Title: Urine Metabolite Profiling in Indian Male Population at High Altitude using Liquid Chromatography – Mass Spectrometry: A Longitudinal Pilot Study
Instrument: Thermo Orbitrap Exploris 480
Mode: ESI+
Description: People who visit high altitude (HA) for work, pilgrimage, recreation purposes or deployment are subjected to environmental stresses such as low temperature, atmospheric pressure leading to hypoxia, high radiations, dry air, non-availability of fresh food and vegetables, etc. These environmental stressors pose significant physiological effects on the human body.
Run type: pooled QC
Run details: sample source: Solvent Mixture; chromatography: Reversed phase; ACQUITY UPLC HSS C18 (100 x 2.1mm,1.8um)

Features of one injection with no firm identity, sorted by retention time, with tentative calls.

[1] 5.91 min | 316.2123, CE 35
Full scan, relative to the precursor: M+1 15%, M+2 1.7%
316.2121 39 C16H30NO5+ precursor
257.1388 5 C13H21O5+ loss of C3H9N
173.1175 5 C9H17O3+
155.1068 19 C9H15O2+
144.1019 6 C7H14NO2+
137.0962 12 C9H13O+
127.1119 14 C8H15O+
110.1046 9
109.1012 100 C8H13+
85.0285 31 C4H5O2+
60.0808 13 C3H10N+
Annotation: A weak lead: CAR 9:1;O, C16H29NO5, [M+H]+.

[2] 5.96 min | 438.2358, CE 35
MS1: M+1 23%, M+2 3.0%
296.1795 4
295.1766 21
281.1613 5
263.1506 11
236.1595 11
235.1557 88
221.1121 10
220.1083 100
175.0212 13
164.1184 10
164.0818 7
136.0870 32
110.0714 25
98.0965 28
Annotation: Mass differences fit C8H13NO5 to 235.1557. Low-mass fragments fit 164.1184 C9H14N3+, 136.0870 C7H10N3+, 110.0714 C5H8N3+, 98.0965 C6H12N+. Possible markers: 110.0714 (histidine immonium). No formula scored well. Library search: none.

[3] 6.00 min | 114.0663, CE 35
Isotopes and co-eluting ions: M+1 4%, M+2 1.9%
114.0662 100 C4H8N3O+ precursor
86.0714 6 C3H8N3+ loss of CO
44.0495 12 C2H6N+ loss of C2H2N2O
Annotation: Likely Creatinine, CN1CC(=O)NC1=N (C4H7N3O, [M+H]+).
Structure candidates for C4H7N3O [M+H]+, most likely first: Creatinine, CN1CC(=O)NC1=N (85%) | none of these (15%)

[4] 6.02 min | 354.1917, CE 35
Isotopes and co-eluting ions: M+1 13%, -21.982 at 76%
218.1629 8
217.1590 52 C15H21O+
199.1481 27 C15H19+
195.1019 11 C11H15O3+
189.1638 16 C14H21+
181.1222 15 C11H17O2+
181.0849 6
180.1018 9 C10H14NO2+
179.1069 56 C11H15O2+
163.1119 14 C11H15O+
163.0754 8 C10H11O2+
163.0584 9
161.0962 20 C11H13O+
159.1171 6 C12H15+
157.1014 8 C12H13+
153.0912 7 C9H13O2+
151.1119 12 C10H15O+
143.0858 7 C11H11+
137.0961 8 C9H13O+
135.0805 21 C9H11O+
133.1012 6 C10H13+
122.0271 33
120.0889 9
119.0856 100 C9H11+
109.1013 7 C8H13+
107.0856 12 C8H11+
93.0700 7 C7H9+
83.0493 23 C5H7O+
Annotation: Ion formula probably C18H28NO6+. This spectrum alone may not be enough to confirm it.

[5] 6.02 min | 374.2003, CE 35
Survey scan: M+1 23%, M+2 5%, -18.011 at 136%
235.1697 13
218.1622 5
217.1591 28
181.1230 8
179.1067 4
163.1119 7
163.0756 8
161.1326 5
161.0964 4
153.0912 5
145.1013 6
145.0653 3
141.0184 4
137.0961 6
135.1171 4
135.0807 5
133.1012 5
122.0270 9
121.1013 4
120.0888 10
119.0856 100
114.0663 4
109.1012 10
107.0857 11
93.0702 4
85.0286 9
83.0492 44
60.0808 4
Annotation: Candidate ion formulas, none certain: C18H32NO5S+ 0.74. If right, neutral C18H31NO5S, [M+H]+. Under C18H32NO5S+: main product ions: 235.1697 C15H23O2+, 217.1591 C15H21O+, 181.1230 C11H17O2+, 163.1119 C11H15O+, 163.0756 C10H11O2+, 161.1326 C12H17+, 153.0912 C9H13O2+, 145.1013 C11H13+, 137.0961 C9H13O+, 135.0807 C9H11O+, 133.1012 C10H13+, 122.0270 C3H8NO2S+, 121.1013 C9H13+, 119.0856 C9H11+, 109.1012 C8H13+, 107.0857 C8H11+, 85.0286 C4H5O2+, 83.0492 C5H7O+, 60.0808 C3H10N+. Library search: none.

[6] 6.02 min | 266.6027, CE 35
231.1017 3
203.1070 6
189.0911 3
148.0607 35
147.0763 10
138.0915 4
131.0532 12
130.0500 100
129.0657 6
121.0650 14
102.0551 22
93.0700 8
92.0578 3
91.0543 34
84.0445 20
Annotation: No formula scored well. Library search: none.

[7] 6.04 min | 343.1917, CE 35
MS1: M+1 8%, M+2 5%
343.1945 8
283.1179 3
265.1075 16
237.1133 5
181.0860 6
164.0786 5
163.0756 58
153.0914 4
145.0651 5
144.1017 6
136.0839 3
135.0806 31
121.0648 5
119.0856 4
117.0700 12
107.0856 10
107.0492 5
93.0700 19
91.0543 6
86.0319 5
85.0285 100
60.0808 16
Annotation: Low-mass fragments fit 135.0806 C9H11O+, 121.0648 C8H9O+, 117.0700 C9H9+, 107.0856 C8H11+, 107.0492 C7H7O+, 93.0700 C7H9+, 91.0543 C7H7+, 85.0285 C4H5O2+, 60.0808 C3H10N+. Possible markers: 85.0285 (the acylcarnitine marker). No formula scored well. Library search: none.

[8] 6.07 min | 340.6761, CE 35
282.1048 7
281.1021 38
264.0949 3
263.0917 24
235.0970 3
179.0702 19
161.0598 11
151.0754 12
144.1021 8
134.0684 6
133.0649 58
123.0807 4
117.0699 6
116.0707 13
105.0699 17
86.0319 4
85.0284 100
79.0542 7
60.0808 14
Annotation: Low-mass fragments fit 117.0699 C9H9+, 116.0707 C5H10NO2+, 105.0699 C8H9+, 85.0284 C4H5O2+, 79.0542 C6H7+, 60.0808 C3H10N+. Possible markers: 85.0284 (the acylcarnitine marker). No formula scored well. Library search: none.

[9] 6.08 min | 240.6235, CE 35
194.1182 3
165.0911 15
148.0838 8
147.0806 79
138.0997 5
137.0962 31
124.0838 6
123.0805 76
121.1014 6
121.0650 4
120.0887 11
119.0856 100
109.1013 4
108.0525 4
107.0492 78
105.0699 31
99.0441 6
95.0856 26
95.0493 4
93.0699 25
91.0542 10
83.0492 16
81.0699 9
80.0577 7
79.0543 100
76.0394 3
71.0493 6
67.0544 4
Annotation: No formula scored well. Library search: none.

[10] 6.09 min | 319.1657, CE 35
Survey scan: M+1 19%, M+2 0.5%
319.1657 51 C17H23N2O4+ precursor
260.0920 16 C14H14NO4+ loss of C3H9N
177.0742 4
176.0708 41 C10H10NO2+
144.1020 7 C7H14NO2+
131.0686 9
130.0652 81 C9H8N+
86.0319 4
85.0285 100 C4H5O2+
60.0808 20 C3H10N+
Annotation: [M+H]+ of C17H22N2O4; best candidate, uncertain: C[N+](C)(C)CC(CC(=O)[O-])OC(=O)Cc1c[nH]c2ccccc12. Class: Indoles and derivatives.
Structure candidates for C17H22N2O4 [M+H]+, most likely first: C[N+](C)(C)CC(CC(=O)[O-])OC(=O)Cc1c[nH]c2ccccc12 (62%) | none of these (38%)

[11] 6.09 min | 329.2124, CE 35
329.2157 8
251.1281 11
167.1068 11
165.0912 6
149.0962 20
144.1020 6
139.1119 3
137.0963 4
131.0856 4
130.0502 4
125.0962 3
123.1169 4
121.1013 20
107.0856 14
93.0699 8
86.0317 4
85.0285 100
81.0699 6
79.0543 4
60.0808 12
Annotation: Low-mass fragments fit 167.1068 C10H15O2+, 165.0912 C10H13O2+, 149.0962 C10H13O+, 121.1013 C9H13+, 107.0856 C8H11+, 93.0699 C7H9+, 85.0285 C4H5O2+, 81.0699 C6H9+, 60.0808 C3H10N+. Possible markers: 85.0285 (the acylcarnitine marker). No formula scored well. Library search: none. The spectrum may be mixed.

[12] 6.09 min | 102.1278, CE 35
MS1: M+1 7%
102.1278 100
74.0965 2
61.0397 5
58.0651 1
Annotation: Composition C6H16N+; not identified further.

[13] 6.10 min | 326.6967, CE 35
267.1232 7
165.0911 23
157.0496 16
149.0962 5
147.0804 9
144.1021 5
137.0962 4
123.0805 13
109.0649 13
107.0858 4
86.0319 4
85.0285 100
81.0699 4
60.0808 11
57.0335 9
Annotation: Low-mass fragments fit 123.0805 C8H11O+, 109.0649 C7H9O+, 85.0285 C4H5O2+, 60.0808 C3H10N+, 57.0335 C3H5O+. Possible markers: 85.0285 (the acylcarnitine marker). No formula scored well. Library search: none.

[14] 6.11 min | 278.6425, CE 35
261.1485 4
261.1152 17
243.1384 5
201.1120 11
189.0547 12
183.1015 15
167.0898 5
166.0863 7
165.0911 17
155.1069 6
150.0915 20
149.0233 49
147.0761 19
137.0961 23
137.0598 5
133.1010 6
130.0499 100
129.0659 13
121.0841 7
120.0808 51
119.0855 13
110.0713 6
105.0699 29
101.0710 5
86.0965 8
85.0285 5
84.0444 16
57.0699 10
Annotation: Low-mass fragments fit 57.0699 C4H9+. No formula scored well. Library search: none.

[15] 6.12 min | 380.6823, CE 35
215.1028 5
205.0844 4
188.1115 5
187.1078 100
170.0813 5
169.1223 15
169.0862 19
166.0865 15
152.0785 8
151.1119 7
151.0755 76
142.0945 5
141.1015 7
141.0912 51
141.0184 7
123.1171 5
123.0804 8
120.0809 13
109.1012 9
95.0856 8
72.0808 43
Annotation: Low-mass fragments fit 170.0813 C8H12NO3+, 169.1223 C10H17O2+, 169.0862 C9H13O3+, 166.0865 C9H12NO2+, 151.1119 C10H15O+, 151.0755 C9H11O2+, 141.0912 C8H13O2+, 141.0184 C6H5O4+, 123.1171 C9H15+, 123.0804 C8H11O+, 120.0809 C8H10N+, 109.1012 C8H13+, 95.0856 C7H11+, 72.0808 C4H10N+. No formula scored well. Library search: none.

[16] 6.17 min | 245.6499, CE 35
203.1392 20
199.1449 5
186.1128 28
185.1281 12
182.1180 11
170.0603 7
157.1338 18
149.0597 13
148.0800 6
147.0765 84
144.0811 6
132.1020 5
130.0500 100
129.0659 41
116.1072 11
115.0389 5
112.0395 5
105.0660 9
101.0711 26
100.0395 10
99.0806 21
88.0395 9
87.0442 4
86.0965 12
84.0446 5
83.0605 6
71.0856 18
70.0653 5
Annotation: No formula scored well. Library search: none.

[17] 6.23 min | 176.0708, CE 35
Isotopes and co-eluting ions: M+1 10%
176.0708 13 C10H10NO2+ precursor
131.0685 10
130.0652 100 C9H8N+ indolylmethyl (quinolinium)
Annotation: Likely Indole-3-acetic acid, O=C(O)Cc1c[nH]c2ccccc12 (C10H9NO2, [M+H]+).
Structure candidates for C10H9NO2 [M+H]+, most likely first: Indole-3-acetic acid, O=C(O)Cc1c[nH]c2ccccc12 (82%) | none of these (18%)

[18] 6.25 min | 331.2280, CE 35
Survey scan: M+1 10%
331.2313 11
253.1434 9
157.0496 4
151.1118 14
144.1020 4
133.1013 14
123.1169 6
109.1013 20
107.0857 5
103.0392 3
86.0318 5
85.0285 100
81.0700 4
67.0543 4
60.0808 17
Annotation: Low-mass fragments fit 151.1118 C10H15O+, 133.1013 C10H13+, 123.1169 C9H15+, 109.1013 C8H13+, 107.0857 C8H11+, 85.0285 C4H5O2+, 60.0808 C3H10N+. Possible markers: 85.0285 (the acylcarnitine marker). No formula scored well. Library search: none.

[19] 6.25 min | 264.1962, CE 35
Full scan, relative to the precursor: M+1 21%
233.0739 12
154.0867 3
136.0759 4
130.0500 25
109.0651 3
91.0543 3
84.0445 5 C4H6NO+
58.0652 100 C3H8N+
Annotation: [M+H]+ of C16H25NO2; best candidate, uncertain: Tramadol, COc1cccc(C2(O)CCCCC2CN(C)C)c1.
Structure candidates for C16H25NO2 [M+H]+, most likely first: Tramadol, COc1cccc(C2(O)CCCCC2CN(C)C)c1 (52%) | Desvenlafaxine, CN(C)CC(c1ccc(O)cc1)C1(O)CCCCC1 (11%) | CC1CCCC(CN(C)C)C1(O)c1cccc(O)c1 (6%) | CC1CCC(CN(C)C)C(O)(c2cccc(O)c2)C1 (3%) | none of these (28%)
